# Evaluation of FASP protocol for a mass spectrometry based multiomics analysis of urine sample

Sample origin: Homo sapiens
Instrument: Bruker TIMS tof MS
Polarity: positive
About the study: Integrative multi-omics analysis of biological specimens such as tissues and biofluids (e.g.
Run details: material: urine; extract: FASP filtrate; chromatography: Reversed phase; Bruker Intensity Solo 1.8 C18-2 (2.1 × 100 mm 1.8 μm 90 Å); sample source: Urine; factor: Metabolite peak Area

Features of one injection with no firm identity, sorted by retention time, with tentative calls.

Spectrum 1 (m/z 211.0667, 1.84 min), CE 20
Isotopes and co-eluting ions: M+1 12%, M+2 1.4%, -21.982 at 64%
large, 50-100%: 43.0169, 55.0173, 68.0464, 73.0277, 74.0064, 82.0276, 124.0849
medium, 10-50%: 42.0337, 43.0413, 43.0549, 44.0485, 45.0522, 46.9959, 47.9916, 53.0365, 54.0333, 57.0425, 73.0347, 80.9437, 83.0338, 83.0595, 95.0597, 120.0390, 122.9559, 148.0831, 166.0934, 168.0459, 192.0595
Low-mass fragments fit 73.0277 C3H5O2+, 57.0425 C2H5N2+, 55.0173 C3H3O+, 54.0333 C3H4N+, 44.0485 C2H6N+, 43.0169 C2H3O+, 42.0337 C2H4N+.

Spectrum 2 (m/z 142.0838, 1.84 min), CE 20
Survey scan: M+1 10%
large, 50-100%: 68.0478 [C4H6N+ (loss of C3H6O2)]
medium, 10-50%: 41.0377 [C3H5+ (loss of C4H7NO2)], 42.0330 [C2H4N+ (loss of C5H8O2)], 44.0483 [C2H6N+ (loss of C5H6O2)], 55.0529 [C4H7+ (loss of C3H5NO2)], 56.0497 [C3H6N+ (loss of C4H6O2)], 59.0722, 96.0799 [C6H10N+ (loss of CH2O2)], 98.0041, 142.0849 [precursor]
C7H12NO2+; most likely C7H11NO2 as [M+H]+. No structure assigned. Class: Carboxylic acids and derivatives.
Possible structures for C7H11NO2 [M+H]+ (probability): 6% 2-methyl-3-(prop-2-ynylamino)propanoic acid, C#CCNCC(C)C(=O)O; 4% 2-(prop-2-ynylamino)butanoic acid, C#CCNC(CC)C(=O)O; 90% something else

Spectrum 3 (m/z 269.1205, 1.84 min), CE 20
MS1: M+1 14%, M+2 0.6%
large, 50-100%: 110.0697 [C5H8N3+ histidine immonium], 156.0748 [C6H10N3O2+ (loss of C5H7NO2)]
medium, 10-50%: 72.0435 [C3H6NO+ (loss of C8H11N3O3)]
small, 0-10%: 111.0721, 114.0534 [C5H8NO2+ (loss of C6H9N3O2)], 122.0692 [C6H8N3+ (loss of C5H9NO4)], 157.0775, 164.0795 [C8H10N3O+ (loss of C3H7NO3)], 181.1072 [C8H13N4O+ (loss of C3H4O3)], 210.0841 [C9H12N3O3+ (loss of C2H5NO)], 269.1208 [precursor]
[M+H]+ of C11H16N4O4, probably N-Acetyl-L-carnosine, CC(=O)NCCC(=O)NC(Cc1cnc[nH]1)C(=O)O.
Possible structures for C11H16N4O4 [M+H]+ (probability): 89% N-Acetyl-L-carnosine, CC(=O)NCCC(=O)NC(Cc1cnc[nH]1)C(=O)O; 11% something else

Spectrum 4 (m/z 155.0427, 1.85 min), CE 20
large, 50-100%: 56.0486 [C3H6N+ (loss of C3HNO3)]
medium, 10-50%: 41.0260, 41.0388 [C3H5+ (loss of C3H2N2O3)], 42.0336 [C2H4N+ (loss of C4H3NO3)], 43.0167 [C2H3O+ (loss of C4H4N2O2)], 43.9973, 44.0130 [CH2NO+ (loss of C5H5NO2)], 45.0440, 52.0174 [C3H2N+ (loss of C3H5NO3)], 54.0326 [C3H4N+ (loss of C3H3NO3)], 55.0168 [C3H3O+ (loss of C3H4N2O2)], 55.0530 [C4H7+ (loss of C2N2O3)], 57.0322 [C3H5O+ (loss of C3H2N2O2)], 66.0336 [C4H4N+ (loss of C2H3NO3)], 68.0485 [C4H6N+ (loss of C2HNO3)], 69.0319 [C4H5O+ (loss of C2H2N2O2)], 84.0436 [C4H6NO+ (loss of C2HNO2)], 138.0167 [C6H4NO3+ (loss of NH3)]
small, 0-10%: 83.0592 [C4H7N2+ (loss of C2O3)]
C6H7N2O3+; most likely C6H6N2O3 as [M+H]+. No structure assigned. This scan alone may not settle the call.
Possible structures for C6H6N2O3 [M+H]+ (probability): 23% Acipimox, Cc1cnc(C(=O)O)c[n+]1[O-]; 77% something else

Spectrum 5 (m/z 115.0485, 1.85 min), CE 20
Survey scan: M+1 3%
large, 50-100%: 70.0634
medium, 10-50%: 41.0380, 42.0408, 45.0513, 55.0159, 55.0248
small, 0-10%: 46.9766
Ion formula C4H7N2O2+; adduct and structure open. This scan alone may not settle the call. Much of the strong signal is not assigned to this ion.

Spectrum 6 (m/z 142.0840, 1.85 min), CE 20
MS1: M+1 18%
large, 50-100%: 55.0533 [C4H7+ (loss of C3H5NO2)], 68.0477 [C4H6N+ (loss of C3H6O2)]
medium, 10-50%: 42.0375, 56.0484 [C3H6N+ (loss of C4H6O2)], 69.0508, 96.0781
small, 0-10%: 42.0571
Tentative composition C7H12NO2+.

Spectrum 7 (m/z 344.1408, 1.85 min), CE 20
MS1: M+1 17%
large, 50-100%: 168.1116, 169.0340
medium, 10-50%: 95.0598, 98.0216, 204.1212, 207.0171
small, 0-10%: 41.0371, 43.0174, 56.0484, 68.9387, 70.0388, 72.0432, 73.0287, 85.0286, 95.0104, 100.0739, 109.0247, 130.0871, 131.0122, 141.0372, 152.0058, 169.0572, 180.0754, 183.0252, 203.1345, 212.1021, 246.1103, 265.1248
Losses from the precursor: C6H8O6 to 168.1116. Low-mass fragments fit 85.0286 C4H5O2+, 73.0287 C3H5O2+, 72.0432 C3H6NO+, 56.0484 C3H6N+, 43.0174 C2H3O+, 41.0371 C3H5+.

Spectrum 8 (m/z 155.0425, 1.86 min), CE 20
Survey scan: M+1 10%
large, 50-100%: 56.0488 [C3H6N+ (loss of C3HNO3)]
medium, 10-50%: 41.0387 [C3H5+ (loss of C3H2N2O3)], 44.0123 [CH2NO+ (loss of C5H5NO2)], 44.0494, 55.0526 [C4H7+ (loss of C2N2O3)], 57.0330 [C3H5O+ (loss of C3H2N2O2)], 67.0414, 68.0486 [C4H6N+ (loss of C2HNO3)], 69.9891, 82.0271 [C4H4NO+ (loss of C2H3NO2)], 110.0221 [C5H4NO2+ (loss of CH3NO)], 126.0395, 155.0439 [precursor]
small, 0-10%: 54.0327 [C3H4N+ (loss of C3H3NO3)], 55.0410, 66.0320 [C4H4N+ (loss of C2H3NO3)], 84.0422 [C4H6NO+ (loss of C2HNO2)], 109.0494
[M+H]+ of C6H6N2O3, probably Acipimox, Cc1cnc(C(=O)O)c[n+]1[O-]. This scan alone may not settle the call.
Possible structures for C6H6N2O3 [M+H]+ (probability): 79% Acipimox, Cc1cnc(C(=O)O)c[n+]1[O-]; 21% something else

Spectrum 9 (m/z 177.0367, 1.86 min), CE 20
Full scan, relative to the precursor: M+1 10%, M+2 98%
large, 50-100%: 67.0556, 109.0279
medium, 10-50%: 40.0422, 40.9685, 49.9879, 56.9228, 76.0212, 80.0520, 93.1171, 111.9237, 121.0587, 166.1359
Tentative composition C6H9O6+. This scan alone may not settle the call.

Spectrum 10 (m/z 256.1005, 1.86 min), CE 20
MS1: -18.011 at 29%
large, 50-100%: 165.0617, 179.0788, 208.0799 [C8H10N5O2+ (loss of CH4O2)]
medium, 10-50%: 43.0539 [C3H7+], 56.0589, 57.0696 [C4H9+ (loss of C5H5N5O4)], 66.0333 [C4H4N+ (loss of C5H10N4O4)], 70.0657 [C4H8N+ (loss of C5H6N4O4)], 72.0430 [C3H6NO+ (loss of C6H8N4O3)], 73.0272 [C3H5O2+ (loss of C6H9N5O2)], 82.0158, 84.0796 [C5H10N+ (loss of C4H4N4O4)], 96.0885, 110.0707 [C5H8N3+ (loss of C4H6N2O4)], 121.0490, 121.0640, 127.0350, 133.0475, 145.0986, 154.9321, 162.0523, 164.0522, 166.0658, 180.1321, 192.0850, 194.0540 [C8H8N3O3+ (loss of CH6N2O)], 238.0529, 238.0911 [C9H12N5O3+ (loss of H2O)]
Tentatively 7,8-Dihydroneopterin, N=c1nc(O)c2c([nH]1)NCC(C(O)C(O)CO)=N2 (C9H13N5O4, [M+H]+). Class: Pteridines and derivatives.
Possible structures for C9H13N5O4 [M+H]+ (probability): 61% 7,8-Dihydroneopterin, N=c1nc(O)c2c([nH]1)NCC(C(O)C(O)CO)=N2; 39% something else

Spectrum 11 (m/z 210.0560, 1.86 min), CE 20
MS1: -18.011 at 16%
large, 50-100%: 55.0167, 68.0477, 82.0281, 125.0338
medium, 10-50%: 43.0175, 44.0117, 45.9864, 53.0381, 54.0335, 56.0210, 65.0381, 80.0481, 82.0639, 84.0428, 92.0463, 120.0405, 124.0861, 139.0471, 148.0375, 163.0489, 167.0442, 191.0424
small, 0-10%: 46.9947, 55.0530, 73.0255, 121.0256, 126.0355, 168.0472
Candidate ion formulas, none certain: C10H12NO2S+, score 0.70; C13H8NO2+, score 0.15. Under C10H12NO2S+: assigned ions: 168.0472 C8H10NOS+, 148.0375 C8H6NO2+, 84.0428 C4H6NO+, 82.0639 C5H8N+, 82.0281 C4H4NO+, 80.0481 C5H6N+, 68.0477 C4H6N+, 65.0381 C5H5+, 55.0530 C4H7+, 55.0167 C3H3O+, 54.0335 C3H4N+, 53.0381 C4H5+, 46.9947 CH3S+, 44.0117 CH2NO+, 43.0175 C2H3O+.

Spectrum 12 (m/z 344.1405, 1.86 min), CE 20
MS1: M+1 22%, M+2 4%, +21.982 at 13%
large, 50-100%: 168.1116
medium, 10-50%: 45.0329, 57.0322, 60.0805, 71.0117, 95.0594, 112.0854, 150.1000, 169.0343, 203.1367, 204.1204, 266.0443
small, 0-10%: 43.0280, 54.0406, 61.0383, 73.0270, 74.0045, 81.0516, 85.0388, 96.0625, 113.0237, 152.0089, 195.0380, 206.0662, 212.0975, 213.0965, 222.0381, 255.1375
Losses from the precursor: C6H8O6 to 168.1116. Low-mass fragments fit 113.0237 C5H5O3+, 85.0388 C3H5N2O+, 73.0270 C3H5O2+, 71.0117 C3H3O2+, 60.0805 C3H10N+, 57.0322 C3H5O+, 45.0329 C2H5O+.

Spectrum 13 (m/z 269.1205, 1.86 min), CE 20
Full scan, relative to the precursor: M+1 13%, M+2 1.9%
large, 50-100%: 110.0696 [C5H8N3+ histidine immonium], 156.0739
medium, 10-50%: 72.0436 [C3H6NO+ (loss of C8H11N3O3)]
small, 0-10%: 55.0170 [C3H3O+], 93.0434 [C5H5N2+ (loss of C6H12N2O4)], 111.0722, 114.0523, 157.0776, 164.0801 [C8H10N3O+ (loss of C3H7NO3)], 251.1086, 269.1196
[M+H]+ of C11H16N4O4, probably N-Acetyl-L-carnosine, CC(=O)NCCC(=O)NC(Cc1cnc[nH]1)C(=O)O.
Possible structures for C11H16N4O4 [M+H]+ (probability): 89% N-Acetyl-L-carnosine, CC(=O)NCCC(=O)NC(Cc1cnc[nH]1)C(=O)O; 11% something else

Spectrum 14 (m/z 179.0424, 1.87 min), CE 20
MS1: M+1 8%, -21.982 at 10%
large, 50-100%: 53.0382 [C4H5+ (loss of C4H2N2O3)]
medium, 10-50%: 43.0288, 44.0349, 55.0282 [C2H3N2+ (loss of C6H4O3)], 68.0490, 80.0474 [C5H6N+ (loss of C3HNO3)], 93.0319 [C6H5O+ (loss of C2H2N2O2)], 108.0444 [C6H6NO+ (loss of C2HNO2)], 133.0896
small, 0-10%: 56.0486, 84.0907, 126.0520, 151.0481 [C7H7N2O2+ (loss of CO)]
Tentative composition C8H7N2O3+. This scan alone may not settle the call.

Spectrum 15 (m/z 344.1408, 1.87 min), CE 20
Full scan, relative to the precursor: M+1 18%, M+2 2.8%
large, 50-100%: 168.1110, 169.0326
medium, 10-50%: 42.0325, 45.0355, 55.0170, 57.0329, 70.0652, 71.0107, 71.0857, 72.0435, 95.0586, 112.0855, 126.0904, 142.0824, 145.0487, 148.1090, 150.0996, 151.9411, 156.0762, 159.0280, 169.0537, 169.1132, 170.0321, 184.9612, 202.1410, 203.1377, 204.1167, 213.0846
Losses from the precursor: C6H8O6 to 168.1110. Low-mass fragments fit 72.0435 C3H6NO+, 71.0857 C5H11+, 71.0107 C3H3O2+, 70.0652 C4H8N+, 57.0329 C3H5O+, 55.0170 C3H3O+, 42.0325 C2H4N+.

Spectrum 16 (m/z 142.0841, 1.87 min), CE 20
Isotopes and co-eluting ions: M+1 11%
large, 50-100%: 68.0484 [C4H6N+ (loss of C3H6O2)]
medium, 10-50%: 42.0325 [C2H4N+ (loss of C5H8O2)], 55.0523 [C4H7+ (loss of C3H5NO2)]
small, 0-10%: 40.9685, 52.0175 [C3H2N+ (loss of C4H10O2)], 55.0412, 70.0656 [C4H8N+ (loss of C3H4O2)], 83.0581, 83.0749, 84.0824, 96.0789 [C6H10N+ (loss of CH2O2)], 142.0847 [precursor]
C7H12NO2+; most likely C7H11NO2 as [M+H]+. No structure assigned. Class: Carboxylic acids and derivatives.

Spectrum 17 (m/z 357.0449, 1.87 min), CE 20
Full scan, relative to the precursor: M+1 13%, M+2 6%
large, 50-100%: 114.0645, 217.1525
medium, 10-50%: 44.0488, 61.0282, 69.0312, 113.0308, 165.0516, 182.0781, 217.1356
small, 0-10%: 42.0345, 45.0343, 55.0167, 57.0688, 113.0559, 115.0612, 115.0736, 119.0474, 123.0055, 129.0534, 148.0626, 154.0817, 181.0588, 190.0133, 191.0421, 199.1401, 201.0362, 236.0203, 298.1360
Low-mass fragments fit 61.0282 C2H5O2+, 57.0688 C4H9+, 55.0167 C3H3O+, 45.0343 C2H5O+, 44.0488 C2H6N+, 42.0345 C2H4N+.

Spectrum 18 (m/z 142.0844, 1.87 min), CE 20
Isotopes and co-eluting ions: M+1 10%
large, 50-100%: 68.0489 [C4H6N+ (loss of C3H6O2)]
medium, 10-50%: 42.0337 [C2H4N+ (loss of C5H8O2)], 56.0482 [C3H6N+ (loss of C4H6O2)], 142.0827
small, 0-10%: 40.0255, 44.0503 [C2H6N+ (loss of C5H6O2)], 53.0011 [C3HO+ (loss of C4H11NO)], 55.0539 [C4H7+ (loss of C3H5NO2)], 80.0488 [C5H6N+ (loss of C2H6O2)]
C7H12NO2+; most likely C7H11NO2 as [M+H]+. No structure assigned. Class: Carboxylic acids and derivatives.
Possible structures for C7H11NO2 [M+H]+ (probability): 6% 2-methyl-3-(prop-2-ynylamino)propanoic acid, C#CCNCC(C)C(=O)O; 4% 2-(prop-2-ynylamino)butanoic acid, C#CCNC(CC)C(=O)O; 90% something else

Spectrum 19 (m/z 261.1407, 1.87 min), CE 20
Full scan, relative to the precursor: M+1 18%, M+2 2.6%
large, 50-100%: 215.1363 [C10H19N2O3+ (loss of CH2O2)]
medium, 10-50%: 43.0280, 56.0489 [C3H6N+], 58.0634 [C3H8N+], 70.0659 [C4H8N+ (loss of C7H13NO5)], 70.9571, 72.0790 [C4H10N+ (loss of C7H11NO5)], 83.0726, 84.0781, 85.0825, 110.0937, 112.9672, 114.0638, 127.1213 [C7H15N2+ (loss of C4H6O5)], 130.0851 [C6H12NO2+ (loss of C5H9NO3)], 140.0012, 142.0290, 142.0531, 153.0967, 156.1003 [C8H14NO2+ (loss of C3H7NO3)], 157.1030, 198.1074, 198.1348, 201.0903, 201.1188, 215.1504, 220.1329, 244.0774
Tentatively CC(=O)NC(CCCCNC(C)C(=O)O)C(=O)O or a related isomer (C11H20N2O5, [M+H]+). Class: Carboxylic acids and derivatives. This scan alone may not settle the call.
